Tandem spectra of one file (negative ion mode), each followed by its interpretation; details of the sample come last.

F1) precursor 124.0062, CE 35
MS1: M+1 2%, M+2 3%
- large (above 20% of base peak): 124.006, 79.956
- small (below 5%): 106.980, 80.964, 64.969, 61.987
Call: Likely inorganic or metal-containing ion. Confidence 0.80. Retention time: 699 s.

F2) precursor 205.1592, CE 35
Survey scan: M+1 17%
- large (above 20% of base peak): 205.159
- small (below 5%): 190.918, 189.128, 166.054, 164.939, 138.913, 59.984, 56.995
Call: Tentative composition C14H21O-. This scan alone may not settle the call. Retention time: 702 s.

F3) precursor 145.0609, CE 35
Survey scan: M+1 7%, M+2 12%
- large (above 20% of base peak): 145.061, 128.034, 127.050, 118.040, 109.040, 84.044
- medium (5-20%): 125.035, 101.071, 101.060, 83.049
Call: Mass differences fit NH3 to 128.034, H2O to 127.050, 2 H2O to 109.040, CO2 to 101.071. No confident formula. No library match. Retention time: 702 s.

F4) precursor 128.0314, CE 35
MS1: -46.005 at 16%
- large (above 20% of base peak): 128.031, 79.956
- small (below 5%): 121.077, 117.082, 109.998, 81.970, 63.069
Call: Likely inorganic or metal-containing ion. Confidence 0.80. Retention time: 703 s.

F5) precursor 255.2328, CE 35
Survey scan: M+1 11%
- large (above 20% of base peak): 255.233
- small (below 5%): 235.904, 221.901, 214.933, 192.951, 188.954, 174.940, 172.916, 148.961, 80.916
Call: Tentative composition C16H31O2-. Retention time: 703 s.

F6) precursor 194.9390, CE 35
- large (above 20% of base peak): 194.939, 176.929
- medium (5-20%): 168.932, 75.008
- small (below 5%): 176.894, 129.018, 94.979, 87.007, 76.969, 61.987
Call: Likely inorganic or metal-containing ion. Confidence 0.80. Retention time: 705 s.

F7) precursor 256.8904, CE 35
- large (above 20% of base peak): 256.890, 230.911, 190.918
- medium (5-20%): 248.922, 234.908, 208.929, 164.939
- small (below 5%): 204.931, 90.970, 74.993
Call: Likely inorganic or metal-containing ion. Confidence 0.80. Retention time: 706 s.

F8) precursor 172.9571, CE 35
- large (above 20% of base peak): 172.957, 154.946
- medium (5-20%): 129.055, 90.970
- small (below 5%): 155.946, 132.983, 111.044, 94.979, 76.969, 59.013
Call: Mass differences fit H2O to 154.946. Tentative formulas, best first: C7H3Cl2O-, score 0.42. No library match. Retention time: 707 s.

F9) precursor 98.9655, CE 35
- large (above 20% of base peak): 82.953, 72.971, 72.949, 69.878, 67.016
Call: Likely inorganic or metal-containing ion. Confidence 0.65. Retention time: 707 s.

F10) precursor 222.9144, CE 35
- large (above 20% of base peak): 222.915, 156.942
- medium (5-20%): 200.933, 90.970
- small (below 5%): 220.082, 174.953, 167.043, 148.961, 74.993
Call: Likely inorganic or metal-containing ion. Confidence 0.80. Retention time: 708 s.

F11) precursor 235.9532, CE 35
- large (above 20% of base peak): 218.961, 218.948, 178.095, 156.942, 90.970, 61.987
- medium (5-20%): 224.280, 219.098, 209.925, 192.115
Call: Likely inorganic or metal-containing ion. Confidence 0.65. Retention time: 709 s.

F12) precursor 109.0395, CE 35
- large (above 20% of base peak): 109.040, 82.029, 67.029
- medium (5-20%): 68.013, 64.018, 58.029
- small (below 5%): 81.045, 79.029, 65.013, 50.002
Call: Mass differences fit HCN to 82.029, C2H2O to 67.029. No confident formula. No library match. Retention time: 710 s.

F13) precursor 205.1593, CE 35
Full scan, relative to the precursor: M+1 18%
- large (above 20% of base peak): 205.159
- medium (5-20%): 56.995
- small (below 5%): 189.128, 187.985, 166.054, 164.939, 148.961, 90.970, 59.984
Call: Composition C14H21O-; not identified further. This scan alone may not settle the call. Retention time: 713 s.

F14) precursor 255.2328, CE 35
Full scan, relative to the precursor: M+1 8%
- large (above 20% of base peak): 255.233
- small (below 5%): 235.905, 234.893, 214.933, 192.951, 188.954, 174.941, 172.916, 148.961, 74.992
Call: Composition C16H31O2-; not identified further. Retention time: 716 s.

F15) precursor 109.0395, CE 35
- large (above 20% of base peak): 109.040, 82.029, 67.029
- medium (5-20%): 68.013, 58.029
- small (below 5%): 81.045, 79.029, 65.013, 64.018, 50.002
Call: Mass differences fit HCN to 82.029, C2H2O to 67.029. No confident formula. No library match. Retention time: 721 s.

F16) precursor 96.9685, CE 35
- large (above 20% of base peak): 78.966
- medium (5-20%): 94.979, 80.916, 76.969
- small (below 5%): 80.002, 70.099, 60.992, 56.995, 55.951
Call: Likely inorganic or metal-containing ion. Confidence 0.80. Retention time: 727 s.

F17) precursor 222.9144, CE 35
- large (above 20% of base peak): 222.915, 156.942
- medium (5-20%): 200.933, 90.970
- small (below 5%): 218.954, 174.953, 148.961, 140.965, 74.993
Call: Likely inorganic or metal-containing ion. Confidence 0.80. Retention time: 732 s.

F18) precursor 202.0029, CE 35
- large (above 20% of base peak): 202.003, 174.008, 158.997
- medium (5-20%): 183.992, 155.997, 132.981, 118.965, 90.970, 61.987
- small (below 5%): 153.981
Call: Likely inorganic or metal-containing ion. This scan alone may not settle the call. Confidence 0.78. Retention time: 733 s.

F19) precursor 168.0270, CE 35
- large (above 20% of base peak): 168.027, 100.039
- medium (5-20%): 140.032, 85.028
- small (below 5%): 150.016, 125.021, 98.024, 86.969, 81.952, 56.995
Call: Reads as salt cluster ion (C5H7NO4Na-). Confidence 0.97. Retention time: 735 s.

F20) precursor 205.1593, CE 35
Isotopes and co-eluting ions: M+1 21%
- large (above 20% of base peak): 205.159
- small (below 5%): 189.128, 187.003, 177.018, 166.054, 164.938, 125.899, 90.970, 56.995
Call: Composition C14H21O-; not identified further. This scan alone may not settle the call. Retention time: 737 s.

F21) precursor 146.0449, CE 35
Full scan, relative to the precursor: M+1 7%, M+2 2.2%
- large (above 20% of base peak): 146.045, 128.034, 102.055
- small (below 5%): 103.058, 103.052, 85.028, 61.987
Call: Mass differences fit H2O to 128.034, CO2 to 102.055. No confident formula. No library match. Retention time: 738 s.

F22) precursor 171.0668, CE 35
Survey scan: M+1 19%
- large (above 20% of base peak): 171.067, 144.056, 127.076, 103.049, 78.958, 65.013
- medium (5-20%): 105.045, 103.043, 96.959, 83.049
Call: Tentative composition C9H7N4-. This spectrum alone may not be enough to confirm it. Retention time: 740 s.

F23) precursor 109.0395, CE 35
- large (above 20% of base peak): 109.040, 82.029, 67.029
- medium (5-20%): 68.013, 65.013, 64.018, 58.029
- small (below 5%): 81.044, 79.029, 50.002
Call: Mass differences fit HCN to 82.029, C2H2O to 67.029. No confident formula. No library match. Retention time: 745 s.

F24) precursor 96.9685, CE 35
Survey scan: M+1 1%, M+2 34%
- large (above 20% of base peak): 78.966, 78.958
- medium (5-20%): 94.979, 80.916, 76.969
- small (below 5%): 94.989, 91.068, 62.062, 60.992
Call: Likely inorganic or metal-containing ion. Confidence 0.80. Retention time: 746 s.

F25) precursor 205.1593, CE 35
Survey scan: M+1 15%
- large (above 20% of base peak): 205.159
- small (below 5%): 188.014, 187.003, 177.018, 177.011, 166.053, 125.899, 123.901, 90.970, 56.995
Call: Composition C14H21O-; not identified further. This scan alone may not settle the call. Retention time: 748 s.

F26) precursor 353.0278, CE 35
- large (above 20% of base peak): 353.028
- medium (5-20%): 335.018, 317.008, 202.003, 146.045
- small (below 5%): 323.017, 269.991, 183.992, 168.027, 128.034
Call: Mass differences fit H2O to 335.018, CH2O to 323.017, 2 H2O to 317.008. No confident formula. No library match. Retention time: 752 s.

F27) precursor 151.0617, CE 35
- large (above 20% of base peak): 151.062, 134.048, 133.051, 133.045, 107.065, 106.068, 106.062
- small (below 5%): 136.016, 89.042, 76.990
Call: Mass differences fit H2O to 133.051. Fragments with one fitting formula: 133.051 C5H9O4-. No confident formula. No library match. Retention time: 754 s.

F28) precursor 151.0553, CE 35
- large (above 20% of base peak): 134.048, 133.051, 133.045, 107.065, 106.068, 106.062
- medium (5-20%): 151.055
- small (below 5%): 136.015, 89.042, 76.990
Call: Mass differences fit CO2 to 107.065. No confident formula. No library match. The spectrum may be mixed. Retention time: 756 s.

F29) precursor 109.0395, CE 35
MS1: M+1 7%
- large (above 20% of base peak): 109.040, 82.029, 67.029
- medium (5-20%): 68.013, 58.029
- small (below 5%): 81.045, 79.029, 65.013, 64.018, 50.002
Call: Mass differences fit HCN to 82.029, C2H2O to 67.029. No confident formula. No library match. Retention time: 756 s.

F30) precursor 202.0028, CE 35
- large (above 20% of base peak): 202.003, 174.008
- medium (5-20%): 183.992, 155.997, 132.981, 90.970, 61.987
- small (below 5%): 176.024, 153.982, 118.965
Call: Likely inorganic or metal-containing ion. This scan alone may not settle the call. Confidence 0.78. Retention time: 757 s.

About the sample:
MS platform: Q Exactive
Time: 24 hours
Material: marine particulate matter on filter
Dose: 90 nM
Latitude and longitude as deposited: 48.15 N, 123.01 W
Method: HILIC negative mode DDA
Setting: Puget Sound seawater, 8 m depth, summer
Treatment: 13C7,15N-labelled homarine
Data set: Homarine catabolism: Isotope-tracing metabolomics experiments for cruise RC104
